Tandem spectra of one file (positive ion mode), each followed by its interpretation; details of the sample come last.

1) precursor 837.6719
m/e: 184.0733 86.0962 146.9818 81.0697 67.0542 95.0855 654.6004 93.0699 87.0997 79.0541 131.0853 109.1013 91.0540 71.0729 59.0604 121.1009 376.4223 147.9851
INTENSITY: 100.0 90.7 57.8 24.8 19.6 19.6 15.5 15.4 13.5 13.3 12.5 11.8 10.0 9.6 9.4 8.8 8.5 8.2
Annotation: Ion formula probably C47H93N2NaO6P+. The selected precursor is its M+2 isotope peak. Energy setting: 27.5.

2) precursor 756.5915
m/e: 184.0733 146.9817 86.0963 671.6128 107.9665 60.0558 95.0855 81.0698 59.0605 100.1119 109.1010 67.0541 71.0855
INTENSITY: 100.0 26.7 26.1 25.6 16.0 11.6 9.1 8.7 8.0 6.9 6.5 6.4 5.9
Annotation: By mass alone: 109.1010 C8H13+, 100.1119 C6H14N+, 95.0855 C7H11+, 86.0963 C5H12N+, 81.0698 C6H9+, 71.0855 C5H11+, 67.0541 C5H7+, 59.0605 C2H7N2+. Energy setting: 27.5.

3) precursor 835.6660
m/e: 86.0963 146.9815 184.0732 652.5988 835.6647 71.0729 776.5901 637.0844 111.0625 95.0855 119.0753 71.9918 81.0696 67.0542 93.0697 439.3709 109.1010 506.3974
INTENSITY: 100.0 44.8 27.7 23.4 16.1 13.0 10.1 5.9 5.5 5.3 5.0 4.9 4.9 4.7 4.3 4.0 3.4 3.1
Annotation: Likely formula C47H93N2O6P ([M+Na]+, ion C47H93N2NaO6P+). Likely class: Sphingolipids. Energy setting: 27.5.
Peak assignments: 835.6647 precursor; 776.5901 C44H84NNaO6P+; 652.5988 C42H79NNaO2+; 146.9815 C2H5NaO4P+; 95.0855 C7H11+; 93.0697 C7H9+; 86.0963 C5H12N+; 81.0696 C6H9+; 67.0542 C5H7+

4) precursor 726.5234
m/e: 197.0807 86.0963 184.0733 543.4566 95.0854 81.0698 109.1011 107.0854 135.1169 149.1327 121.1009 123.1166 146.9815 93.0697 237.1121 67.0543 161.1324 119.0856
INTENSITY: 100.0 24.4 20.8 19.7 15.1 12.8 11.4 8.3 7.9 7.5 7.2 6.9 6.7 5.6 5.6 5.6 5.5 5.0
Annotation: By mass alone: 161.1324 C12H17+, 149.1327 C11H17+, 135.1169 C10H15+, 109.1011 C8H13+, 107.0854 C8H11+, 95.0854 C7H11+, 93.0697 C7H9+, 86.0963 C5H12N+, 81.0698 C6H9+, 67.0543 C5H7+. Energy setting: 27.5.

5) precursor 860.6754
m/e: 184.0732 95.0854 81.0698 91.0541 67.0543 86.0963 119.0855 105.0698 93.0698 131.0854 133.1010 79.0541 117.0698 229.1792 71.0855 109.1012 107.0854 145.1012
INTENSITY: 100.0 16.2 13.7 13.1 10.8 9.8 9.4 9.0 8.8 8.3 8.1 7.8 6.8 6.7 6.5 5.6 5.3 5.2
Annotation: By mass alone: 145.1012 C11H13+, 133.1010 C10H13+, 131.0854 C10H11+, 119.0855 C9H11+, 117.0698 C9H9+, 109.1012 C8H13+, 107.0854 C8H11+, 105.0698 C8H9+, 95.0854 C7H11+, 93.0698 C7H9+, 91.0541 C7H7+, 86.0963 C5H12N+, 81.0698 C6H9+, 79.0541 C6H7+, 71.0855 C5H11+, 67.0543 C5H7+. Energy setting: 27.5.

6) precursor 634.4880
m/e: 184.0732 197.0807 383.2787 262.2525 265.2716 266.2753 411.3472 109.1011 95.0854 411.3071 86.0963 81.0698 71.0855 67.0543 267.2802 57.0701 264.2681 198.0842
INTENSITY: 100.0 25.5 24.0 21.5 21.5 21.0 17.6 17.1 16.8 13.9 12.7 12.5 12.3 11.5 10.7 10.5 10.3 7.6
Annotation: By mass alone: 109.1011 C8H13+, 95.0854 C7H11+, 86.0963 C5H12N+, 81.0698 C6H9+, 71.0855 C5H11+, 67.0543 C5H7+, 57.0701 C4H9+. Energy setting: 27.5.

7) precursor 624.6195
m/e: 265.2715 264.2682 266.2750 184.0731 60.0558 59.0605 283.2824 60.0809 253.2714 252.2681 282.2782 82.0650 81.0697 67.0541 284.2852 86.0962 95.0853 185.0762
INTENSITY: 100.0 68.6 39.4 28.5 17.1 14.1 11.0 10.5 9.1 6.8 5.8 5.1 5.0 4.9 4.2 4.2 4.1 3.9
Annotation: Ion formula probably C40H80NO3+. The selected precursor is its M+2 isotope peak. Energy setting: 27.5.

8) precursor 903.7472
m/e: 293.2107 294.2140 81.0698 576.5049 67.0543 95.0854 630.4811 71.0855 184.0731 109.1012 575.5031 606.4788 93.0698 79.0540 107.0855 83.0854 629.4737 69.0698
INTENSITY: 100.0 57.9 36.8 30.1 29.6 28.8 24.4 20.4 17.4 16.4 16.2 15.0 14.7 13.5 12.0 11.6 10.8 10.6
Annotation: By mass alone: 109.1012 C8H13+, 107.0855 C8H11+, 95.0854 C7H11+, 93.0698 C7H9+, 83.0854 C6H11+, 81.0698 C6H9+, 79.0540 C6H7+, 71.0855 C5H11+, 69.0698 C5H9+, 67.0543 C5H7+. Energy setting: 27.5.

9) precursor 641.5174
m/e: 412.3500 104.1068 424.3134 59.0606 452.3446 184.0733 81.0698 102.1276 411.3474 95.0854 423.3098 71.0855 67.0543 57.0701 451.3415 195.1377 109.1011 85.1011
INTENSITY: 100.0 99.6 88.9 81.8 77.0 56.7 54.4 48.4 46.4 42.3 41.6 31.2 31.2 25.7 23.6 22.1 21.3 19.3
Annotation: By mass alone: 109.1011 C8H13+, 104.1068 C5H14NO+, 102.1276 C6H16N+, 95.0854 C7H11+, 85.1011 C6H13+, 81.0698 C6H9+, 71.0855 C5H11+, 67.0543 C5H7+, 59.0606 C2H7N2+, 57.0701 C4H9+. Commonly read as 104.1068 (choline), though other structures fit. Energy setting: 27.5.

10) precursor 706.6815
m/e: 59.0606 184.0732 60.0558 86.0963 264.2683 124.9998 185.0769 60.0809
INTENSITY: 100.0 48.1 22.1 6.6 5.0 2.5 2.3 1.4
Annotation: By mass alone: 86.0963 C5H12N+, 59.0606 C2H7N2+. Energy setting: 27.5.

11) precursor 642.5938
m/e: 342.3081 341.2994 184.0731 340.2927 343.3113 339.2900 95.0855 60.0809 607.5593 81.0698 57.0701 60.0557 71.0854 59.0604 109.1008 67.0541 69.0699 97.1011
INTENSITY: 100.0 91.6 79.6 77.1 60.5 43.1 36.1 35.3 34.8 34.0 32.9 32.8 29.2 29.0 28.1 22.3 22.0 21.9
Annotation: By mass alone: 109.1008 C8H13+, 97.1011 C7H13+, 95.0855 C7H11+, 81.0698 C6H9+, 71.0854 C5H11+, 69.0699 C5H9+, 67.0541 C5H7+, 60.0809 C3H10N+, 59.0604 C2H7N2+, 57.0701 C4H9+. Energy setting: 27.5.

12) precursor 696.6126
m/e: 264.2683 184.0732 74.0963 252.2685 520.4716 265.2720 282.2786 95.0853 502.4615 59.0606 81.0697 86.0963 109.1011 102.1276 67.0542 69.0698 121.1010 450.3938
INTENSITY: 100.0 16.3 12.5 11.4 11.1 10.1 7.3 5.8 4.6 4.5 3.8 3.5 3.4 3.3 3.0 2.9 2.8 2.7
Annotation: Ion formula probably C42H82NO6+. The call may need more than this one scan. Energy setting: 27.5.
Peak assignments: 520.4716 C33H62NO3+; 282.2786 C18H36NO+; 264.2683 C18H34N+; 252.2685 C17H34N+; 95.0853 C7H11+

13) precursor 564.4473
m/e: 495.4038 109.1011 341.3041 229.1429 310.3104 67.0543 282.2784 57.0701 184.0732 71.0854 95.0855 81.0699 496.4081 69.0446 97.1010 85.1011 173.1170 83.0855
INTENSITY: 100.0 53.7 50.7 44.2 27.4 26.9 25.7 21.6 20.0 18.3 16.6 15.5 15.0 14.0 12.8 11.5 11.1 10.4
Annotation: Formula candidates: C30H62NO8+ 0.36. By mass alone: 173.1170 C9H17O3+, 109.1011 C8H13+, 97.1010 C7H13+, 95.0855 C7H11+, 85.1011 C6H13+, 83.0855 C6H11+, 81.0699 C6H9+, 71.0854 C5H11+, 69.0446 C3H5N2+, 67.0543 C5H7+, 57.0701 C4H9+. Energy setting: 27.5.

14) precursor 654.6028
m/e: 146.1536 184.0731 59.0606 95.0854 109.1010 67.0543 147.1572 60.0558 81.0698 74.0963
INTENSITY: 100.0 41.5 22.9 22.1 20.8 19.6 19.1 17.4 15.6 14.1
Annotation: By mass alone: 146.1536 C8H20NO+, 109.1010 C8H13+, 95.0854 C7H11+, 81.0698 C6H9+, 74.0963 C4H12N+, 67.0543 C5H7+, 59.0606 C2H7N2+. Energy setting: 27.5.

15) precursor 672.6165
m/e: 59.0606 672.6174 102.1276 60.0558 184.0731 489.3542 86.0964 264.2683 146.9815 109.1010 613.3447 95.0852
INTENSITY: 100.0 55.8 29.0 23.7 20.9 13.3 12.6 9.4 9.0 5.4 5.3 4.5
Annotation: By mass alone: 109.1010 C8H13+, 102.1276 C6H16N+, 86.0964 C5H12N+, 59.0606 C2H7N2+. Energy setting: 27.5.
